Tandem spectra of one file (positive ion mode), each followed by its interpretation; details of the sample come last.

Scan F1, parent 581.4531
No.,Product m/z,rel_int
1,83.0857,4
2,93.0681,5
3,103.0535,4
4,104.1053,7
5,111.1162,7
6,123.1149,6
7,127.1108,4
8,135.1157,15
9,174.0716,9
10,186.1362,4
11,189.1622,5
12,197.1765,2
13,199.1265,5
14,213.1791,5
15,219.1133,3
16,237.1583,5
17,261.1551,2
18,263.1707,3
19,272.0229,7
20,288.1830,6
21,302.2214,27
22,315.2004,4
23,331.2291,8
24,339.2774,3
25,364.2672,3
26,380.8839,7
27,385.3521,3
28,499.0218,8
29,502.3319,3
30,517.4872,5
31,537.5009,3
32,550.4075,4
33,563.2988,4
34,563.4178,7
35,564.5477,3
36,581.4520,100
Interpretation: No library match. No formula scored well. Mass differences fit CH5N to 550.4075. Low-mass fragments fit 111.1162 C8H15+, 83.0857 C6H11+. Observed at 773 s.

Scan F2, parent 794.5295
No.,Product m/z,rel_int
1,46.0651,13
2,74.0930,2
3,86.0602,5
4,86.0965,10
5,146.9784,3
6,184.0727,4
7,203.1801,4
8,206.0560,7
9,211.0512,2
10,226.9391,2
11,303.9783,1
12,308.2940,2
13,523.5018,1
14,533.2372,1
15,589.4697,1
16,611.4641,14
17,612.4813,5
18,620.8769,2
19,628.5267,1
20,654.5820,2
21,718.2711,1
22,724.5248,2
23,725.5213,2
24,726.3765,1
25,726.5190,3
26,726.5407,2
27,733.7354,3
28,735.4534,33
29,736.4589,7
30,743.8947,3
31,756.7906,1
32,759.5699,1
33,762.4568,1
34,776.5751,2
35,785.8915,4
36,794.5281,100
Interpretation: C42H78NNaO9P+; most likely C42H78NO9P as [M+Na]+. No structure assigned. Likely class: Glycerophospholipids. Confidence 0.76. Observed at 756 s.
Annotated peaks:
  46.0651: C2H8N+
  86.0602: C4H8NO+
  86.0965: C5H12N+
  203.1801: C15H23+
  654.5820: C41H77NNaO3+ loss of CHO6P
  735.4534: C39H69NaO9P+ loss of C3H9N
  794.5281: C42H78NNaO9P+ (precursor)

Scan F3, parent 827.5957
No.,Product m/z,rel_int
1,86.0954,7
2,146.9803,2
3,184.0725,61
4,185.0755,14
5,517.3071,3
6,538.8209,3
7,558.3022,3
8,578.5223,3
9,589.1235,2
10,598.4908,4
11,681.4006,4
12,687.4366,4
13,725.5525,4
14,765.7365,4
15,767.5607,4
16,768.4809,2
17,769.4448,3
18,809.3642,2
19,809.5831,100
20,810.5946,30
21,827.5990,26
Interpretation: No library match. No formula scored well. Mass differences fit H2O to 809.5831. Low-mass fragments fit 86.0954 C5H12N+. Observed at 766 s.

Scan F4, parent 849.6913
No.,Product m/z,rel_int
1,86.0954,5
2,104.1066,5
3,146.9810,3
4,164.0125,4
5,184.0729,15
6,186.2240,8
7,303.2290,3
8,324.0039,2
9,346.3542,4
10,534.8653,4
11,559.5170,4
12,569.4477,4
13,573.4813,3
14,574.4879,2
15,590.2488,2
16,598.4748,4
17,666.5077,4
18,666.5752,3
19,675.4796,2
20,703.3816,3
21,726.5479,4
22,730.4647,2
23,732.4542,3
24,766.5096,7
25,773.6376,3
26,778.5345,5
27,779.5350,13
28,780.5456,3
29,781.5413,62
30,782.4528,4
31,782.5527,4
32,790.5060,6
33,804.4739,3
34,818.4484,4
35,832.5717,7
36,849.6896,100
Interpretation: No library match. No formula scored well. Low-mass fragments fit 104.1066 C5H14NO+, 86.0954 C5H12N+. Observed at 802 s.

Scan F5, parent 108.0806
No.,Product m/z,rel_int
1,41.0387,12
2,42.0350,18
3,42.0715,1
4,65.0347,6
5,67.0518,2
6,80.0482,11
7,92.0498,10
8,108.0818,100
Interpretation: Tentatively 2,6-Dimethylpyridine, Cc1cccc(C)n1 or a related isomer (C7H9N, [M+H]+). Likely class: Pyridines and derivatives. Confidence 0.59. Observed at 803 s.
Chance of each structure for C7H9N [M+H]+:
  2,6-Dimethylpyridine, Cc1cccc(C)n1 0.28
  2,4-Lutidine, Cc1ccnc(C)c1 0.16
  2,5-dimethylpyridine, Cc1ccc(C)nc1 0.03
  something else 0.53
Annotated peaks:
  41.0387: C3H5+ loss of C4H5N
  42.0350: C2H4N+ loss of C5H6
  80.0482: C5H6N+ loss of C2H4
  92.0498: C6H6N+ loss of CH4
  108.0818: C7H10N+ (precursor)

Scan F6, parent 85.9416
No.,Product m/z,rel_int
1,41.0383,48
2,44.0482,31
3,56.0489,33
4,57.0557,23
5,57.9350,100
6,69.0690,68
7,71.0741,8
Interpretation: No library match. No formula scored well. Observed at 756 s.

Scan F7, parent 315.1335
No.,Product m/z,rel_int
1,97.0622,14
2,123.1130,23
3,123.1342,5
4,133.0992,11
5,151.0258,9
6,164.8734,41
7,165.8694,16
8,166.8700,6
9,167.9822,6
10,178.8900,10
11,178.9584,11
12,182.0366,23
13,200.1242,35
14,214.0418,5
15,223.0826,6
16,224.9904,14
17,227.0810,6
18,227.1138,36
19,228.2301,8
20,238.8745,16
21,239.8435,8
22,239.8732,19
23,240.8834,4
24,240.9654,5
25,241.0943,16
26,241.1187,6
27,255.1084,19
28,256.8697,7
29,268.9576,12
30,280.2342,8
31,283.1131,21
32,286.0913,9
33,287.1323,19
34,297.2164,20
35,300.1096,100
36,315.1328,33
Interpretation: Best ion formula, uncertain: C17H19N2O4+. Some main peaks are unassigned, so the spectrum may be mixed. Observed at 745 s.

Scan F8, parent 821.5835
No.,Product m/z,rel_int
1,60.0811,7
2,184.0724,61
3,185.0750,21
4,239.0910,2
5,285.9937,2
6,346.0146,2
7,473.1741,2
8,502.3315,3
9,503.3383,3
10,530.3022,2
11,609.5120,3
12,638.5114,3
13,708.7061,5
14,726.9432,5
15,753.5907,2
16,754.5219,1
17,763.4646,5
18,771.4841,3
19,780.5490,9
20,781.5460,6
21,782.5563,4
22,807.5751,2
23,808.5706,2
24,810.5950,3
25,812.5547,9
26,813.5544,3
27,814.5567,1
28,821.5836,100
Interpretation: Tentatively the lipid PC 38:7 (C46H78NO8P, [M+NH4]+). Confidence 0.57. Observed at 835 s.
Annotated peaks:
  60.0811: C3H10N+
  184.0724: C5H15NO4P+
  780.5490: C44H79NO8P+ loss of C2H3N
  781.5460: C43H78N2O8P+ loss of C3H4
  821.5836: C46H82N2O8P+ (precursor)

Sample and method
Sample origin: Homo sapiens
Acquired on: 6545 Q-TOF LC/MS
Method: reversed-phase LC
Dose: 5 uL injection
Dataset: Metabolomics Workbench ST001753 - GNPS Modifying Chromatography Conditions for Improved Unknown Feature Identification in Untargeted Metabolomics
Keywords: GNPS
